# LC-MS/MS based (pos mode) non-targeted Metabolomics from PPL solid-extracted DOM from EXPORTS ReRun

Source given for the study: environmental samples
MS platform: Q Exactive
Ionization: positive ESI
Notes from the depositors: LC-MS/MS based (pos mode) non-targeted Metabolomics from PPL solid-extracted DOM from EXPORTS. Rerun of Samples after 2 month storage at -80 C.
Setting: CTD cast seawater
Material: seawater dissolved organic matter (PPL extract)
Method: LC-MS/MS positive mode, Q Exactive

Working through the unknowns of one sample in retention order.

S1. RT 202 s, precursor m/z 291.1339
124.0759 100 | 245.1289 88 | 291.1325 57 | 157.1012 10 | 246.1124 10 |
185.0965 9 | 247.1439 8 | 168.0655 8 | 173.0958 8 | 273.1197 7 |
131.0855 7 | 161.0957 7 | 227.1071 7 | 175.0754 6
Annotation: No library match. Formula candidates: C15H19N2O4+, score 0.94. If right, neutral C15H18N2O4, [M+H]+. If C15H19N2O4+: main product ions: 246.1124 C14H16NO3+, 245.1289 C14H17N2O2+, 185.0965 C13H13O+, 175.0754 C11H11O2+, 173.0958 C12H13O+, 168.0655 C8H10NO3+, 161.0957 C11H13O+, 157.1012 C12H13+, 131.0855 C10H11+, 124.0759 C7H10NO+. Mass differences fit CH2O2 to 245.1289.

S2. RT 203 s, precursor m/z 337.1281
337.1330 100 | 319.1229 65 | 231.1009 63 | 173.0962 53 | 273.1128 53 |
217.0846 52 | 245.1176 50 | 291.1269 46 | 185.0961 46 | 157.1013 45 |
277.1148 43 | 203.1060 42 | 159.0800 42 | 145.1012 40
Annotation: Likely formula C17H20O7 ([M+H]+, ion C17H21O7+).
Assigned peaks: 145.1012 = C11H13+; 157.1013 = C12H13+; 159.0800 = C11H11O+; 173.0962 = C12H13O+; 185.0961 = C13H13O+; 245.1176 = C15H17O3+; 273.1128 = C16H17O4+; 337.1330 = C17H21O7+ precursor

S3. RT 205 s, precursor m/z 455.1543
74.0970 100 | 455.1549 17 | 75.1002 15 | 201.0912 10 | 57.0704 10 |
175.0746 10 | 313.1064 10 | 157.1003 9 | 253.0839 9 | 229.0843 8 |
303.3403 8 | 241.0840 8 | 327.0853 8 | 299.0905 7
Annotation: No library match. Formula: undetermined. By mass alone: 74.0970 C4H12N+, 57.0704 C4H9+.

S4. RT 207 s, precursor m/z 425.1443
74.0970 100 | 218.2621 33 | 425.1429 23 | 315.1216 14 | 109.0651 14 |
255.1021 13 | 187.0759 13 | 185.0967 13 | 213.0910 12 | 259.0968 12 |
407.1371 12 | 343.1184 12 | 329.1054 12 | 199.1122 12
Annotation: Ion formula probably C20H25O10+.

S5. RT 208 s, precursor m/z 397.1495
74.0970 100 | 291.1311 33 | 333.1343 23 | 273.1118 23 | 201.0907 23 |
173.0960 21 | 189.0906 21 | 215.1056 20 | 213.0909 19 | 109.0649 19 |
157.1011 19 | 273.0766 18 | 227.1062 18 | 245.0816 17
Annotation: Likely formula C19H24O9 ([M+H]+, ion C19H25O9+).
Assigned peaks: 109.0649 = C7H9O+; 157.1011 = C12H13+; 173.0960 = C12H13O+; 189.0906 = C12H13O2+; 213.0909 = C14H13O2+; 245.0816 = C14H13O4+; 333.1343 = C18H21O6+

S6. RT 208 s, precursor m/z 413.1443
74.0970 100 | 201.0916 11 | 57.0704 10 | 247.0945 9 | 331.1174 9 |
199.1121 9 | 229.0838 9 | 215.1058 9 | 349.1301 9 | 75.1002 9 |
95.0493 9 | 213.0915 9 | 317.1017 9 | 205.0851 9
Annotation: The ion is C19H25O10+. A better scan would help confirm this. Much of the strong signal is not assigned to this ion.

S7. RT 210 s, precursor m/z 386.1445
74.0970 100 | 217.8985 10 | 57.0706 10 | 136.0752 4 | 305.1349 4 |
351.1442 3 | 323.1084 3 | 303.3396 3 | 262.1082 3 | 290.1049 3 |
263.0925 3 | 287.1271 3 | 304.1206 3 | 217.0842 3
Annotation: Ion formula probably C17H24NO9+. A better scan would help confirm this.
Assigned peaks: 57.0706 = C4H9+

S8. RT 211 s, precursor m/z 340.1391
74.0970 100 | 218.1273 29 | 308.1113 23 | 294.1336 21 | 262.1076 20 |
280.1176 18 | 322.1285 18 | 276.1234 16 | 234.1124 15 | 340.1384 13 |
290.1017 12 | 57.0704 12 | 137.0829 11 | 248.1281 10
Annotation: Ion formula probably C16H22NO7+.
Assigned peaks: 57.0704 = C4H9+; 74.0970 = C4H12N+; 234.1124 = C13H16NO3+; 248.1281 = C14H18NO3+; 262.1076 = C14H16NO4+; 276.1234 = C15H18NO4+; 294.1336 = C15H20NO5+; 340.1384 = C16H22NO7+ precursor
